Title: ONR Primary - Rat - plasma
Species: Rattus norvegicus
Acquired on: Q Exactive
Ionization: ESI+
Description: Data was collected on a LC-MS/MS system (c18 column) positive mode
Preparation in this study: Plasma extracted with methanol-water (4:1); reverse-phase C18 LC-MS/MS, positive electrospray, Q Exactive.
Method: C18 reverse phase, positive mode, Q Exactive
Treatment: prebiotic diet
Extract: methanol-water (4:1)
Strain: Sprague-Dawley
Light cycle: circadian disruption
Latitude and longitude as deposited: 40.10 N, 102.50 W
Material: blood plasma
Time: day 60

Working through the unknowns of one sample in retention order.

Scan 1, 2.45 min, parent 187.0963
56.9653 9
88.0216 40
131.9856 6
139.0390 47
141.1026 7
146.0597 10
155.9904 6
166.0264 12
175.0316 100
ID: Unknown.

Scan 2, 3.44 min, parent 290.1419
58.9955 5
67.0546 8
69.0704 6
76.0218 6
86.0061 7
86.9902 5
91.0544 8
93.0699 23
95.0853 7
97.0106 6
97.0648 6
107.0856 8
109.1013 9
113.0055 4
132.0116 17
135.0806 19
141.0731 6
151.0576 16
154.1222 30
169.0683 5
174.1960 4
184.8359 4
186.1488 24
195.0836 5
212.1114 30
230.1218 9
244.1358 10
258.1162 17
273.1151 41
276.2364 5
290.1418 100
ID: C13H24NO4S+; most likely C13H23NO4S as [M+H]+. No structure assigned. Likely class: Carboxylic acids and derivatives.
Chance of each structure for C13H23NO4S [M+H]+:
COC(=O)CCCCCCCC1NC(C(=O)O)CS1 (in silico): 21%
none of these: 79%
Assigned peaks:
m/z 58.9955 C2H3S+
m/z 67.0546 C5H7+
m/z 69.0704 C5H9+
m/z 76.0218 C2H6NS+
m/z 86.0061 C3H4NS+
m/z 86.9902 C3H3OS+
m/z 91.0544 C7H7+
m/z 93.0699 C7H9+
m/z 95.0853 C7H11+
m/z 97.0106 C5H5S+
m/z 97.0648 C6H9O+
m/z 107.0856 C8H11+
m/z 109.1013 C8H13+
m/z 113.0055 C5H5OS+
m/z 132.0116 C4H6NO2S+
m/z 135.0806 C9H11O+
m/z 141.0731 C8H13S+
m/z 151.0576 C9H11S+
m/z 154.1222 C9H16NO+
m/z 169.0683 C9H13OS+
m/z 186.1488 C10H20NO2+
m/z 195.0836 C11H15OS+ (C2H9NO3 lost)
m/z 230.1218 C11H20NO2S+ (C2H4O2 lost)
m/z 244.1358 C12H22NO2S+ (CH2O2 lost)
m/z 258.1162 C12H20NO3S+ (CH4O lost)
m/z 273.1151 C13H21O4S+ (NH3 lost)
m/z 290.1418 C13H24NO4S+ precursor

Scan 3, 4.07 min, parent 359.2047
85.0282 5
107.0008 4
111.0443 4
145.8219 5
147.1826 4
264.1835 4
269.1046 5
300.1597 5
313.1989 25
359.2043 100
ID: Precursor loses CH2O2 to 313.1989.

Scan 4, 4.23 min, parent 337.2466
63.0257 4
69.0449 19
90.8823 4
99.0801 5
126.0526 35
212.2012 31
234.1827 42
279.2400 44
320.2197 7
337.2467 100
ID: Likely 2-[3-(decanoylamino)propyl-dimethylazaniumyl]acetate, CCCCCCCCCC(=O)NCCC[N+](C)(C)CC(=O)[O-] (C17H34N2O3, [M+Na]+).
Chance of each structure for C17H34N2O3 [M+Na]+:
2-[3-(decanoylamino)propyl-dimethylazaniumyl]acetate, CCCCCCCCCC(=O)NCCC[N+](C)(C)CC(=O)[O-]: 71%
none of these: 29%
Assigned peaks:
m/z 69.0449 C3H5N2+
m/z 99.0801 C6H11O+
m/z 126.0526 C4H9NNaO2+
m/z 212.2012 C13H26NO+ from *CCCNC(=O)CCCCCCCCC
m/z 234.1827 C13H25NNaO+
m/z 279.2400 C15H32N2NaO+ from *[N+](C)(C)CCCNC(=O)CCCCCCCCC
m/z 320.2197 C17H31NNaO3+ (NH3 lost)
m/z 337.2467 C17H34N2NaO3+ precursor

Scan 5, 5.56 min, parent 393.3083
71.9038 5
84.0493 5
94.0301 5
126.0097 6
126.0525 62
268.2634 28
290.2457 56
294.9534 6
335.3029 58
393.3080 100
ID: Likely Myristamidopropyl betaine, CCCCCCCCCCCCCC(=O)NCCC[N+](C)(C)CC(=O)[O-] or a close isomer (C21H42N2O3, [M+Na]+). Likely class: Carboxylic acids and derivatives.
Chance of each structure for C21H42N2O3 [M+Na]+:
Myristamidopropyl betaine, CCCCCCCCCCCCCC(=O)NCCC[N+](C)(C)CC(=O)[O-]: 74%
none of these: 26%
Assigned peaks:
m/z 126.0525 C4H9NNaO2+
m/z 268.2634 C17H34NO+
m/z 290.2457 C17H33NNaO+
m/z 335.3029 C19H40N2NaO+ (C2H2O2 lost)
m/z 393.3080 C21H42N2NaO3+ precursor

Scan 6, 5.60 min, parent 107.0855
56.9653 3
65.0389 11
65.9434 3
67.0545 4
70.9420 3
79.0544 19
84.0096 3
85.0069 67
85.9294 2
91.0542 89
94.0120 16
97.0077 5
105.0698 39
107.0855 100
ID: Composition C8H11+; not identified further.

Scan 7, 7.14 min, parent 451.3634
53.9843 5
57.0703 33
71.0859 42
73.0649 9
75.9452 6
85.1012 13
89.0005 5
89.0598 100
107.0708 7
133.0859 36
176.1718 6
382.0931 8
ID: [M+H]+ of C24H50O7; a weak lead is Hexaethylene glycol monododecyl ether, CCCCCCCCCCCCOCCOCCOCCOCCOCCOCCO or something close to it. Likely class: Organooxygen compounds.
Chance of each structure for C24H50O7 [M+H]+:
Hexaethylene glycol monododecyl ether, CCCCCCCCCCCCOCCOCCOCCOCCOCCOCCO: 54%
none of these: 46%
Assigned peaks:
m/z 57.0703 C4H9+
m/z 71.0859 C5H11+
m/z 73.0649 C4H9O+
m/z 85.1012 C6H13+
m/z 107.0708 C4H11O3+

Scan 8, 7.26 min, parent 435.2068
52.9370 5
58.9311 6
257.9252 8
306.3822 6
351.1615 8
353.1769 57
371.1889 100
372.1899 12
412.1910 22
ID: Candidate ion formulas, none certain: C29H27N2O2+ (score 0.37, explains 53%).
